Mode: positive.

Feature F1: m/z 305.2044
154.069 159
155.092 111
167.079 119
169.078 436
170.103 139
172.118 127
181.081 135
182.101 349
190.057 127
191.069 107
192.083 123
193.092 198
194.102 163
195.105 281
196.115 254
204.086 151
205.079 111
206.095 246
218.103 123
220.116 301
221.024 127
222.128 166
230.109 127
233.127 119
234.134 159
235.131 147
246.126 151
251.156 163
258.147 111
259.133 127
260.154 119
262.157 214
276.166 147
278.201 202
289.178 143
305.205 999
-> Ranked ion formulas (unconfirmed): C18H29N2S+ (score 0.19, explains 48%). It comes off at 99 s.

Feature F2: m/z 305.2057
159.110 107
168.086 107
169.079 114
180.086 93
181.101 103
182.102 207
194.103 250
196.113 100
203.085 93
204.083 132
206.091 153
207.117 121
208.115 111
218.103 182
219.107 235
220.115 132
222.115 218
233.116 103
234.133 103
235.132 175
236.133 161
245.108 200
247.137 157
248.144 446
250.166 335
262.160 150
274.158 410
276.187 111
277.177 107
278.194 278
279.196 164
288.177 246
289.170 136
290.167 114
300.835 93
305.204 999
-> Neutral losses: NH3 to 288.177, HCN to 278.194. It comes off at 101 s.

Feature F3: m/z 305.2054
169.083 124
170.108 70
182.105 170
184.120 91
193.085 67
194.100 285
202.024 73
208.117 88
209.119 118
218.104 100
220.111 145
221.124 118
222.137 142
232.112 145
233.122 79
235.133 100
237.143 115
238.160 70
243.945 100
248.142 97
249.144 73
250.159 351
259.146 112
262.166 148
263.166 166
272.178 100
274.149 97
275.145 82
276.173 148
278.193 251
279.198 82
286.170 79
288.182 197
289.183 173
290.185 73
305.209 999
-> Neutral losses: HCN to 278.193, C5H8 to 237.143. It comes off at 102 s.

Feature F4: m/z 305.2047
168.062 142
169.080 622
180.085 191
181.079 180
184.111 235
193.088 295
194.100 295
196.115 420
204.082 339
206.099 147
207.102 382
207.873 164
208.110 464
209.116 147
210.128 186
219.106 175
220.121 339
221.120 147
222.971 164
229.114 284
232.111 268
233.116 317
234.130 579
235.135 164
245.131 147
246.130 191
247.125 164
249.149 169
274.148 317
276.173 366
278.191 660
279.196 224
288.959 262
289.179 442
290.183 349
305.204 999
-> Ion formula probably C21H25N2+. This scan alone may not settle the call. Much of the strong signal is not assigned to this ion. It comes off at 103 s.

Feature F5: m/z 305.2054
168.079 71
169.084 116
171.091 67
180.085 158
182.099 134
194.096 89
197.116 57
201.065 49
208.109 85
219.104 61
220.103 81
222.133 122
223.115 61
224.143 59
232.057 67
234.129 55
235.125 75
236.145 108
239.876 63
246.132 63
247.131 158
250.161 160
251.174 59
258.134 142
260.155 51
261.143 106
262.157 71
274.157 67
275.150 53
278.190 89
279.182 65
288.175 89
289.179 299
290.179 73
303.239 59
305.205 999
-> Neutral losses: 3 H2O to 251.174, C3H9N to 246.132. It comes off at 104 s.

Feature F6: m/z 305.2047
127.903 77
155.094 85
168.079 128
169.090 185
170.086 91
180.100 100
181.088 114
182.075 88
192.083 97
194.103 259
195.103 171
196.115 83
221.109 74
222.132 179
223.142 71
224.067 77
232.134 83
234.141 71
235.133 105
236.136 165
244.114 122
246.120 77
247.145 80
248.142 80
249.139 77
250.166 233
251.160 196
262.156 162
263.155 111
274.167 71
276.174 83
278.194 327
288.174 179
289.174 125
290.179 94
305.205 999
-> Neutral losses: HCN to 278.194, C3H6 to 263.155. It comes off at 105 s.

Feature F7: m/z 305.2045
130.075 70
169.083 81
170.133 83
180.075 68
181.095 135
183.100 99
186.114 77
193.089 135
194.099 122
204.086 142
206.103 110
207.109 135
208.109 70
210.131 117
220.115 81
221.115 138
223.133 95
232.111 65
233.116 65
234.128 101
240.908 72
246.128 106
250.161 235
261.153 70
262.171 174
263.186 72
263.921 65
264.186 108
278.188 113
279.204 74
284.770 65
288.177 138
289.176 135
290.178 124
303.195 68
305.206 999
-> Neutral losses: NH3 to 288.177, C3H9N to 246.128. It comes off at 106 s.

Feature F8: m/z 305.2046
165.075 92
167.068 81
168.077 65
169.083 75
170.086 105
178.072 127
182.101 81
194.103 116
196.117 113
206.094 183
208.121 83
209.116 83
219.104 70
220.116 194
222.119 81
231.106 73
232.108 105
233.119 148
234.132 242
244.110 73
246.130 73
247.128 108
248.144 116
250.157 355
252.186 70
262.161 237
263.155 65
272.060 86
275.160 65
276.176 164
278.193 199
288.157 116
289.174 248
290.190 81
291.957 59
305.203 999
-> Ion formula probably C21H25N2+. This scan alone may not settle the call. It comes off at 108 s.

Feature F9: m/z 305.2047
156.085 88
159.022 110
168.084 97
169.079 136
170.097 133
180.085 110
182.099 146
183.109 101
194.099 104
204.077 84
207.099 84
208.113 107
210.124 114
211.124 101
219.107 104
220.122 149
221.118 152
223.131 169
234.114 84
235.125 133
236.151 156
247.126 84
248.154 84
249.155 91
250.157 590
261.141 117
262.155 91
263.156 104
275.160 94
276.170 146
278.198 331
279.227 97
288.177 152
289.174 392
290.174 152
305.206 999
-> Neutral losses: NH3 to 288.177, C3H6 to 263.156. It comes off at 111 s.

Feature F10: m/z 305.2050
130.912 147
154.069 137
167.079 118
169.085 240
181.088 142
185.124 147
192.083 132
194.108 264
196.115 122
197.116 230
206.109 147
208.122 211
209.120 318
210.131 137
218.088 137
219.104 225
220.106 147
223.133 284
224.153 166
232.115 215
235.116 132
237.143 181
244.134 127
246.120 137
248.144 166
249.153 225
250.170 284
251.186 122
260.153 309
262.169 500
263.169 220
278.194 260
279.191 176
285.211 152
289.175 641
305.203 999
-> Ion formula probably C21H25N2+. This scan alone may not settle the call. Much of the strong signal is not assigned to this ion. It comes off at 115 s.

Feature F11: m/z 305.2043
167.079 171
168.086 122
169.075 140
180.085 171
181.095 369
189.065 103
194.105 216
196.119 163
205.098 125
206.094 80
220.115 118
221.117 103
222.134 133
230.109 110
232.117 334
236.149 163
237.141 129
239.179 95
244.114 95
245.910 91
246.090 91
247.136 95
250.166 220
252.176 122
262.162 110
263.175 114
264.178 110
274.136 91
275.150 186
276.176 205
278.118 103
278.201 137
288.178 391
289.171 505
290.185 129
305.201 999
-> Ion formula probably C21H25N2+. This scan alone may not settle the call. Much of the strong signal is not assigned to this ion. It comes off at 118 s.

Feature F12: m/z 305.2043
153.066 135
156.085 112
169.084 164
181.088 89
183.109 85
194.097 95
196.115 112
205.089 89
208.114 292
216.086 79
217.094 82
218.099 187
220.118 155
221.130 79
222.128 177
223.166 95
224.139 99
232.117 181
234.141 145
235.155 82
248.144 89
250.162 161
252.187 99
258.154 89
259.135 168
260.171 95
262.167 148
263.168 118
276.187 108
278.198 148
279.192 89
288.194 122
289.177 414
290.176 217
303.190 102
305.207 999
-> No annotation. It comes off at 119 s.

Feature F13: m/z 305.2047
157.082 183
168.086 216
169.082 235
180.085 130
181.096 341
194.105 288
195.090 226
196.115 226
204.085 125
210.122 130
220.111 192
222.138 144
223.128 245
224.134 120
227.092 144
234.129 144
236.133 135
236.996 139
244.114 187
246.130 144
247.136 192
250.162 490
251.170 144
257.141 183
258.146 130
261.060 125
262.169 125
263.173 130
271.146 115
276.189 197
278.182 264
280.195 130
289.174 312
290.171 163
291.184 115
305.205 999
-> Neutral losses: 3 H2O to 251.170, C3H9N to 246.130. It comes off at 121 s.

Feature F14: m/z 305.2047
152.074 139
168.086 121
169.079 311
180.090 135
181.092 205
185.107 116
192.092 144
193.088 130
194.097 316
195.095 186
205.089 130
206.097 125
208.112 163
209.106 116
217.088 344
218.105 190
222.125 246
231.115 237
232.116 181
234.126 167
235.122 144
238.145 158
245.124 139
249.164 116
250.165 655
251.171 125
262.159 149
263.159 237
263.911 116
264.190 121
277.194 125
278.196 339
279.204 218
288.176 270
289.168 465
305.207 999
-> Neutral losses: NH3 to 288.176, 3 H2O to 251.171. It comes off at 124 s.

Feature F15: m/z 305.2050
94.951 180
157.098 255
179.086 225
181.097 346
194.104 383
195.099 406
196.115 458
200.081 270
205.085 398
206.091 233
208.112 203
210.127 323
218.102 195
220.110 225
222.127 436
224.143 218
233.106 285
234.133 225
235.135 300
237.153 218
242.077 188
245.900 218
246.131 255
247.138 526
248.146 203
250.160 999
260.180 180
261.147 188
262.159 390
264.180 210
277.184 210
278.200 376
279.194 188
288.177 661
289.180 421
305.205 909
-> Neutral losses: NH3 to 288.177, C3H9N to 246.131. It comes off at 125 s.

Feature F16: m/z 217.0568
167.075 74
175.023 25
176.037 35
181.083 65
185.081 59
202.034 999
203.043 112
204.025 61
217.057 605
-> Ranked ion formulas (unconfirmed): C6H9N4O5+ (score 0.12, explains 48%). It comes off at 129 s.

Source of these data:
Acquired on: microQTOF
Material: Bauerine B
Method: microQTOF
Run type: standard
Study: Freshwater Cyanobacteria Standards University of Hawaii at Manoa
Keywords: Freshwater Cultured Cyanobacteria
Repository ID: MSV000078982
